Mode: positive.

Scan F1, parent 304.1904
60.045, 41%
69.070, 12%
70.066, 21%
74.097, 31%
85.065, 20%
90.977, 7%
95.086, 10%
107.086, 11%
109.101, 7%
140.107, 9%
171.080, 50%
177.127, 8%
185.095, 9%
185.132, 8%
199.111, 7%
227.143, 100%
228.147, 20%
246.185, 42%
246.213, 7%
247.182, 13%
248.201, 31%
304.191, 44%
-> Tentative composition C18H26NO3+. Estimated probability 0.86. Observed at 1.5 min.
Peak assignments: 60.045 C2H6NO+; 69.070 C5H9+; 70.066 C4H8N+; 74.097 C4H12N+; 85.065 C5H9O+; 95.086 C7H11+; 107.086 C8H11+; 109.101 C8H13+; 140.107 C8H14NO+; 171.080 C12H11O+; 177.127 C12H17O+; 185.095 C13H13O+; 199.111 C14H15O+; 227.143 C16H19O+; 246.185 C16H24NO+; 248.201 C16H26NO+; 304.191 C18H26NO3+ precursor

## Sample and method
Source given for the study: environmental samples
Mass spectrometer: Q Exactive HF
Preparation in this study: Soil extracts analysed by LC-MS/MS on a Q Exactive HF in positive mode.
This injection: setting: forest; material: forest soil; method: positive mode LC-MS/MS, Q Exactive HF
Dataset: Tuebingen Forest Soil Meta-Metabolome
Accession: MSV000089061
